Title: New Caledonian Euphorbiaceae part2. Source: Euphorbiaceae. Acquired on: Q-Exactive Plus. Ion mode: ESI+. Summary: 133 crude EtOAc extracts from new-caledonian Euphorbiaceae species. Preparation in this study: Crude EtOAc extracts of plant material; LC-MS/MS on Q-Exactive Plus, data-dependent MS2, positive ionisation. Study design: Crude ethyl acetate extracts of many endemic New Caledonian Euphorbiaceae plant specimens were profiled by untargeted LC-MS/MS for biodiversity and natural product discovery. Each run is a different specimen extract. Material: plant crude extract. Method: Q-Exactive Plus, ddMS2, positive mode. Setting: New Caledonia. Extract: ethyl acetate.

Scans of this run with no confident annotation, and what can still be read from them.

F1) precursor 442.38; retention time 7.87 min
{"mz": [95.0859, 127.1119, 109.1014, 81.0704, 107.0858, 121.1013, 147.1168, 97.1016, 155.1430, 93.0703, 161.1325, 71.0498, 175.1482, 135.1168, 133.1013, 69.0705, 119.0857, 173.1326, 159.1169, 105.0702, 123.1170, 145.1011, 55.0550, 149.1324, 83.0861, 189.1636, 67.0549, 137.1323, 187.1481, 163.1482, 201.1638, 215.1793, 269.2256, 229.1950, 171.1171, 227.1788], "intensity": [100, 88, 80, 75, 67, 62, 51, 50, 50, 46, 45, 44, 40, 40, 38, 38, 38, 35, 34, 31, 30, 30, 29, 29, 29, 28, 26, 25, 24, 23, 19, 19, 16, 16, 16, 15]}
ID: By mass alone: 173.1326 C13H17+, 171.1171 C13H15+, 163.1482 C12H19+, 161.1325 C12H17+, 159.1169 C12H15+, 149.1324 C11H17+, 147.1168 C11H15+, 145.1011 C11H13+, 137.1323 C10H17+, 135.1168 C10H15+, 127.1119 C8H15O+, 123.1170 C9H15+, 119.0857 C9H11+, 109.1014 C8H13+, 107.0858 C8H11+, 105.0702 C8H9+, 97.1016 C7H13+, 95.0859 C7H11+, 93.0703 C7H9+, 83.0861 C6H11+, 81.0704 C6H9+, 71.0498 C4H7O+, 69.0705 C5H9+, 67.0549 C5H7+, 55.0550 C4H7+. No confident formula. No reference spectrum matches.

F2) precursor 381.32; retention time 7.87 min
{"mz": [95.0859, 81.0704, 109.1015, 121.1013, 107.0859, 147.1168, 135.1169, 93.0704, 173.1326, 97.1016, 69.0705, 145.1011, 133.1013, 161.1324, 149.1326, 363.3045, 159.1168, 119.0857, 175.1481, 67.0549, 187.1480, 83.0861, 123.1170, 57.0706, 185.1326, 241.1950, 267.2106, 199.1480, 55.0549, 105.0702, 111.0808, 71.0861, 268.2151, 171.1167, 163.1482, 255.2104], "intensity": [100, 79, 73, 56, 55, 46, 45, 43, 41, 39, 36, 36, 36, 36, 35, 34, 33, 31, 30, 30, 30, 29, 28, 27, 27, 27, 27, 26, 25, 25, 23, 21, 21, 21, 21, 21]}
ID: By mass alone: 173.1326 C13H17+, 171.1167 C13H15+, 163.1482 C12H19+, 161.1324 C12H17+, 159.1168 C12H15+, 149.1326 C11H17+, 147.1168 C11H15+, 145.1011 C11H13+, 135.1169 C10H15+, 123.1170 C9H15+, 119.0857 C9H11+, 111.0808 C7H11O+, 109.1015 C8H13+, 107.0859 C8H11+, 105.0702 C8H9+, 97.1016 C7H13+, 95.0859 C7H11+, 93.0704 C7H9+, 83.0861 C6H11+, 81.0704 C6H9+, 71.0861 C5H11+, 69.0705 C5H9+, 67.0549 C5H7+, 57.0706 C4H9+, 55.0549 C4H7+. No confident formula. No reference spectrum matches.

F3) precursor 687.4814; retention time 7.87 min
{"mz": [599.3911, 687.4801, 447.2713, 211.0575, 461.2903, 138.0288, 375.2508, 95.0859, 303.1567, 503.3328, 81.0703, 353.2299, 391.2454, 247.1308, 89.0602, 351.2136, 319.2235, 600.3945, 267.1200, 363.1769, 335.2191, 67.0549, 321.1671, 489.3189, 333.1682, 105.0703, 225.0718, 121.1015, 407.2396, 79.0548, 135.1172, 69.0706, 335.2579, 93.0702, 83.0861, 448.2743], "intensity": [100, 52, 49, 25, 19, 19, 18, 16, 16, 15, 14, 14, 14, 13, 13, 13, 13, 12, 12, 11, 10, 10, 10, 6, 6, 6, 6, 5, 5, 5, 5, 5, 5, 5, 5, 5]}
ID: By mass alone: 135.1172 C10H15+, 105.0703 C8H9+, 95.0859 C7H11+, 89.0602 C4H9O2+, 81.0703 C6H9+, 79.0548 C6H7+, 69.0706 C5H9+, 67.0549 C5H7+. No confident formula. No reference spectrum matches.

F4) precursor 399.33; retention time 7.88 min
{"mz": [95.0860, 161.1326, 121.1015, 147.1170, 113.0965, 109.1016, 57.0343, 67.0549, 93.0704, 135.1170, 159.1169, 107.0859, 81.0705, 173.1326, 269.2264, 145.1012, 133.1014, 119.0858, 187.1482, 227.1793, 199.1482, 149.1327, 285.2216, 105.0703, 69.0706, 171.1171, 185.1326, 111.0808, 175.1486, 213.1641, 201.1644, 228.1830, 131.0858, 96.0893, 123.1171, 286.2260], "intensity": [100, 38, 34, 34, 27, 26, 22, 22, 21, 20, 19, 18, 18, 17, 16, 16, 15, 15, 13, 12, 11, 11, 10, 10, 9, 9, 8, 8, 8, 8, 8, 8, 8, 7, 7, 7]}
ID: By mass alone: 173.1326 C13H17+, 171.1171 C13H15+, 161.1326 C12H17+, 159.1169 C12H15+, 149.1327 C11H17+, 147.1170 C11H15+, 145.1012 C11H13+, 135.1170 C10H15+, 131.0858 C10H11+, 123.1171 C9H15+, 119.0858 C9H11+, 113.0965 C7H13O+, 111.0808 C7H11O+, 109.1016 C8H13+, 107.0859 C8H11+, 105.0703 C8H9+, 95.0860 C7H11+, 93.0704 C7H9+, 81.0705 C6H9+, 69.0706 C5H9+, 67.0549 C5H7+. No confident formula. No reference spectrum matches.

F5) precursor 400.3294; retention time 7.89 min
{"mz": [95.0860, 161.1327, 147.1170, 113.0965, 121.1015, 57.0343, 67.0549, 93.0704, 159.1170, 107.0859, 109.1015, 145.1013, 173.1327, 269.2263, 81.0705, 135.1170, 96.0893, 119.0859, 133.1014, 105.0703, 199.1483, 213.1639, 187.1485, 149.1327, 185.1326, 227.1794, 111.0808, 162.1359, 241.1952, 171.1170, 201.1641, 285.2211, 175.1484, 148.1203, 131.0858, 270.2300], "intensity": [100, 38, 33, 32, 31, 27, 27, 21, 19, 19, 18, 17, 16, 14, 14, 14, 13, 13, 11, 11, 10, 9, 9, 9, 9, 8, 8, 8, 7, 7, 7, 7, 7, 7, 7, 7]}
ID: Tentative composition C27H43O2+. What was isolated is the M+1 isotope of that ion.

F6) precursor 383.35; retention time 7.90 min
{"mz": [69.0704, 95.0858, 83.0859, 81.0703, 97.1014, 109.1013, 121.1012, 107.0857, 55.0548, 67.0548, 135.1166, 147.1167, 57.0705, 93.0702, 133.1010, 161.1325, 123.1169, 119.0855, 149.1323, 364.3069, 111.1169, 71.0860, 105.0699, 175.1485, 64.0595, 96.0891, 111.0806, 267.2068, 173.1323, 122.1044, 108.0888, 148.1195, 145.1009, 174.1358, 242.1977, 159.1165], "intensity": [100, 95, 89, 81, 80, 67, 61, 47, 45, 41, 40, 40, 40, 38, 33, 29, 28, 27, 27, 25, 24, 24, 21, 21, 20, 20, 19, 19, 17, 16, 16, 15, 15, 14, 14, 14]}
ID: By mass alone: 173.1323 C13H17+, 161.1325 C12H17+, 149.1323 C11H17+, 147.1167 C11H15+, 145.1009 C11H13+, 135.1166 C10H15+, 123.1169 C9H15+, 119.0855 C9H11+, 111.1169 C8H15+, 111.0806 C7H11O+, 109.1013 C8H13+, 107.0857 C8H11+, 105.0699 C8H9+, 97.1014 C7H13+, 95.0858 C7H11+, 93.0702 C7H9+, 83.0859 C6H11+, 81.0703 C6H9+, 71.0860 C5H11+, 69.0704 C5H9+, 67.0548 C5H7+, 57.0705 C4H9+, 55.0548 C4H7+. No confident formula. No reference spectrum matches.

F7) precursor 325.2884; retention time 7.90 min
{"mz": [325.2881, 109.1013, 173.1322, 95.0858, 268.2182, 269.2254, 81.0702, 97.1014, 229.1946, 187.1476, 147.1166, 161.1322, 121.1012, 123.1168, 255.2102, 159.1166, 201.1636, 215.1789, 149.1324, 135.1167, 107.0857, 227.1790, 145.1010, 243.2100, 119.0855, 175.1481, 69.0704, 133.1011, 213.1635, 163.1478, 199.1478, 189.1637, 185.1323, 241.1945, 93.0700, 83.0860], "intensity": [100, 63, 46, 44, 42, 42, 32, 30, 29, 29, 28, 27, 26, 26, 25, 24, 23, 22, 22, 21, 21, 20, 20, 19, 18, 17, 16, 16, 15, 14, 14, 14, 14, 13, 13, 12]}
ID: By mass alone: 173.1322 C13H17+, 161.1322 C12H17+, 159.1166 C12H15+, 149.1324 C11H17+, 147.1166 C11H15+, 145.1010 C11H13+, 135.1167 C10H15+, 123.1168 C9H15+, 119.0855 C9H11+, 109.1013 C8H13+, 107.0857 C8H11+, 97.1014 C7H13+, 95.0858 C7H11+, 93.0700 C7H9+, 83.0860 C6H11+, 81.0702 C6H9+, 69.0704 C5H9+. No confident formula. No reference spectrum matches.

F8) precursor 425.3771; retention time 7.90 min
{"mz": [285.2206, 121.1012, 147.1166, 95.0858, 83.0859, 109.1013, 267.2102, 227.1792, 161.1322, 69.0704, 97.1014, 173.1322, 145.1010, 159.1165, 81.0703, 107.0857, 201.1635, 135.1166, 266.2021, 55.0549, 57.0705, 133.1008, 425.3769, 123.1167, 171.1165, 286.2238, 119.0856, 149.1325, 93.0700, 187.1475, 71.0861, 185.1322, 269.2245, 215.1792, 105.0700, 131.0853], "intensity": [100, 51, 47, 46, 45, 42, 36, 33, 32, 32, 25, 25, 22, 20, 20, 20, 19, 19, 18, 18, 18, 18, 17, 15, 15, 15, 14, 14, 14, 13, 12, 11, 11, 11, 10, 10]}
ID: By mass alone: 161.1322 C12H17+, 149.1325 C11H17+, 147.1166 C11H15+, 145.1010 C11H13+, 135.1166 C10H15+, 131.0853 C10H11+, 123.1167 C9H15+, 119.0856 C9H11+, 109.1013 C8H13+, 107.0857 C8H11+, 105.0700 C8H9+, 97.1014 C7H13+, 95.0858 C7H11+, 93.0700 C7H9+, 83.0859 C6H11+, 81.0703 C6H9+, 71.0861 C5H11+, 69.0704 C5H9+, 57.0705 C4H9+, 55.0549 C4H7+. No confident formula. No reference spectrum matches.

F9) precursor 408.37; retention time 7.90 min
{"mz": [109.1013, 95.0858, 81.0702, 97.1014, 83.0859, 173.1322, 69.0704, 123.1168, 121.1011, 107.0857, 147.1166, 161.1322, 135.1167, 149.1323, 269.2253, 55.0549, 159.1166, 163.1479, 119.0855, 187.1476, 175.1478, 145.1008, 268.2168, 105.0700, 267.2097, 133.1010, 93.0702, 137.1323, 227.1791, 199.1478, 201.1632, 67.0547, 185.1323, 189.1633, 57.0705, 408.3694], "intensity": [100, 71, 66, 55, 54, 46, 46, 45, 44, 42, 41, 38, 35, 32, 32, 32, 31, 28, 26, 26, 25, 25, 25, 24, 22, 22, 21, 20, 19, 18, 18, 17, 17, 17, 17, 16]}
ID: Tentative composition C30H47+. What was isolated is the M+1 isotope of that ion.

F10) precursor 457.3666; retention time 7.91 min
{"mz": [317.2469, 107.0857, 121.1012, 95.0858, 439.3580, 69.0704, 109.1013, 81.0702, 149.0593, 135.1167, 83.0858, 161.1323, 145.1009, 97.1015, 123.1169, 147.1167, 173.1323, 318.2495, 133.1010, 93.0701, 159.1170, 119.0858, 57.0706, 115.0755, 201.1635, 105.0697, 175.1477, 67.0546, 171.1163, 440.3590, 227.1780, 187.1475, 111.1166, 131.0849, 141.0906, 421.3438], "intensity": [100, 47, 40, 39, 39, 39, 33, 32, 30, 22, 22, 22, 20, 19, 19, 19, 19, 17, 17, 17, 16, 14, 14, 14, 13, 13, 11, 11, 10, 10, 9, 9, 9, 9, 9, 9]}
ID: By mass alone: 173.1323 C13H17+, 161.1323 C12H17+, 159.1170 C12H15+, 147.1167 C11H15+, 145.1009 C11H13+, 135.1167 C10H15+, 123.1169 C9H15+, 119.0858 C9H11+, 115.0755 C6H11O2+, 111.1166 C8H15+, 109.1013 C8H13+, 107.0857 C8H11+, 105.0697 C8H9+, 97.1015 C7H13+, 95.0858 C7H11+, 93.0701 C7H9+, 83.0858 C6H11+, 81.0702 C6H9+, 69.0704 C5H9+, 67.0546 C5H7+, 57.0706 C4H9+. No confident formula. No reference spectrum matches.

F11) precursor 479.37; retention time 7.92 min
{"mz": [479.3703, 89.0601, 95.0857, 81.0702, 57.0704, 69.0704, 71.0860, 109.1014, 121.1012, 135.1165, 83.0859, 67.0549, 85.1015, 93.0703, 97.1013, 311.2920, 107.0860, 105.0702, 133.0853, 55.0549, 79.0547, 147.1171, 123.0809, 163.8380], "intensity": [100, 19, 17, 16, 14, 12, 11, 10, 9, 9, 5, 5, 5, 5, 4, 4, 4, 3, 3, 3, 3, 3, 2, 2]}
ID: By mass alone: 147.1171 C11H15+, 135.1165 C10H15+, 123.0809 C8H11O+, 109.1014 C8H13+, 107.0860 C8H11+, 105.0702 C8H9+, 97.1013 C7H13+, 95.0857 C7H11+, 93.0703 C7H9+, 89.0601 C4H9O2+, 85.1015 C6H13+, 83.0859 C6H11+, 81.0702 C6H9+, 79.0547 C6H7+, 71.0860 C5H11+, 69.0704 C5H9+, 67.0549 C5H7+, 57.0704 C4H9+, 55.0549 C4H7+. Commonly read as 89.0601 (polyethylene glycol unit), though other structures fit. No confident formula. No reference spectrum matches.

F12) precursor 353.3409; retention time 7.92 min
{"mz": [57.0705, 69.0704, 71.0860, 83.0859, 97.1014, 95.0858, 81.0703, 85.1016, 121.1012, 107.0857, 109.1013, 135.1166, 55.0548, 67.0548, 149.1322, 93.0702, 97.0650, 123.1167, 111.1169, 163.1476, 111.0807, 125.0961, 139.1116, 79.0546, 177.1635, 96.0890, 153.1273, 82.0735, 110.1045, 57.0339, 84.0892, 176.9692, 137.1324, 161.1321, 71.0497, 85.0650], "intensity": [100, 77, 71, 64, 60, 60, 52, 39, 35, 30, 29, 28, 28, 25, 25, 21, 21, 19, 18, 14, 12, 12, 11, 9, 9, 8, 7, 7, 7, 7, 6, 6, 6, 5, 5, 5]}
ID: By mass alone: 137.1324 C10H17+, 135.1166 C10H15+, 125.0961 C8H13O+, 123.1167 C9H15+, 111.1169 C8H15+, 111.0807 C7H11O+, 109.1013 C8H13+, 107.0857 C8H11+, 97.1014 C7H13+, 97.0650 C6H9O+, 95.0858 C7H11+, 93.0702 C7H9+, 85.1016 C6H13+, 83.0859 C6H11+, 81.0703 C6H9+, 79.0546 C6H7+, 71.0860 C5H11+, 71.0497 C4H7O+, 69.0704 C5H9+, 67.0548 C5H7+, 57.0705 C4H9+, 57.0339 C3H5O+, 55.0548 C4H7+. No confident formula. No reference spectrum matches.

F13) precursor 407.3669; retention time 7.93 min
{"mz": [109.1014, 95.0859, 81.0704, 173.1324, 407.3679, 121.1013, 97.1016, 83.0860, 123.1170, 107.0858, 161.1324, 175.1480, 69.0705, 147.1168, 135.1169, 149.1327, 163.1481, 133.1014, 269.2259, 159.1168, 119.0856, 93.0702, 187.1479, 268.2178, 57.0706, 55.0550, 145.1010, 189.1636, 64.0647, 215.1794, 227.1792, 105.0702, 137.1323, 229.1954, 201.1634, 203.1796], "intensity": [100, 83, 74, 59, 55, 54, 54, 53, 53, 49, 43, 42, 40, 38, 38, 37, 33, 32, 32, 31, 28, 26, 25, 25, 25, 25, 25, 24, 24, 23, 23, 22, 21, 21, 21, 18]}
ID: By mass alone: 173.1324 C13H17+, 163.1481 C12H19+, 161.1324 C12H17+, 159.1168 C12H15+, 149.1327 C11H17+, 147.1168 C11H15+, 145.1010 C11H13+, 137.1323 C10H17+, 135.1169 C10H15+, 123.1170 C9H15+, 119.0856 C9H11+, 109.1014 C8H13+, 107.0858 C8H11+, 105.0702 C8H9+, 97.1016 C7H13+, 95.0859 C7H11+, 93.0702 C7H9+, 83.0860 C6H11+, 81.0704 C6H9+, 69.0705 C5H9+, 57.0706 C4H9+, 55.0550 C4H7+. No confident formula. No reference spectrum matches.

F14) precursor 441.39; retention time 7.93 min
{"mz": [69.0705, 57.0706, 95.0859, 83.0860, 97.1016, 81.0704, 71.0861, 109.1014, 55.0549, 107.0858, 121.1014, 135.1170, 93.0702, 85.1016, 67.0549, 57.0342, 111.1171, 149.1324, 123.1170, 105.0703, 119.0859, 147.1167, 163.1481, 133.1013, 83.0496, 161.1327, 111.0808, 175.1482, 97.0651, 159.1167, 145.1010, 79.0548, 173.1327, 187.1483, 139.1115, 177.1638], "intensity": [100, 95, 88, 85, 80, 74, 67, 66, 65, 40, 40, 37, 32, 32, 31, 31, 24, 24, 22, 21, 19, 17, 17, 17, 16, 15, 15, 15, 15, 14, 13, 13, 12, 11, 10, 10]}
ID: By mass alone: 173.1327 C13H17+, 163.1481 C12H19+, 161.1327 C12H17+, 159.1167 C12H15+, 149.1324 C11H17+, 147.1167 C11H15+, 145.1010 C11H13+, 135.1170 C10H15+, 123.1170 C9H15+, 119.0859 C9H11+, 111.1171 C8H15+, 111.0808 C7H11O+, 109.1014 C8H13+, 107.0858 C8H11+, 105.0703 C8H9+, 97.1016 C7H13+, 97.0651 C6H9O+, 95.0859 C7H11+, 93.0702 C7H9+, 85.1016 C6H13+, 83.0860 C6H11+, 83.0496 C5H7O+, 81.0704 C6H9+, 79.0548 C6H7+, 71.0861 C5H11+, 69.0705 C5H9+, 67.0549 C5H7+, 57.0706 C4H9+, 57.0342 C3H5O+, 55.0549 C4H7+. No confident formula. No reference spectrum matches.

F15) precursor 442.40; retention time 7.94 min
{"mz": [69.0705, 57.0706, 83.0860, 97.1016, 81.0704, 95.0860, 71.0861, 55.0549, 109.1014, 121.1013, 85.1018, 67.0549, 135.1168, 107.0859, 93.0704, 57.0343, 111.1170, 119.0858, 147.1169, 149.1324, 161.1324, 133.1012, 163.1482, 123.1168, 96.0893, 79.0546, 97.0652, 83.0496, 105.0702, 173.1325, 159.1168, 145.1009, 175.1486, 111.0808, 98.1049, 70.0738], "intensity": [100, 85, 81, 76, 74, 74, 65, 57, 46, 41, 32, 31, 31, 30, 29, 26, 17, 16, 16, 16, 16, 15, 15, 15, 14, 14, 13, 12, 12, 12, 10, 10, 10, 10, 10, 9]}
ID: By mass alone: 173.1325 C13H17+, 163.1482 C12H19+, 161.1324 C12H17+, 159.1168 C12H15+, 149.1324 C11H17+, 147.1169 C11H15+, 145.1009 C11H13+, 135.1168 C10H15+, 123.1168 C9H15+, 119.0858 C9H11+, 111.1170 C8H15+, 111.0808 C7H11O+, 109.1014 C8H13+, 107.0859 C8H11+, 105.0702 C8H9+, 97.1016 C7H13+, 97.0652 C6H9O+, 95.0860 C7H11+, 93.0704 C7H9+, 85.1018 C6H13+, 83.0860 C6H11+, 83.0496 C5H7O+, 81.0704 C6H9+, 79.0546 C6H7+, 71.0861 C5H11+, 69.0705 C5H9+, 67.0549 C5H7+, 57.0706 C4H9+, 57.0343 C3H5O+, 55.0549 C4H7+. No confident formula. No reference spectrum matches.
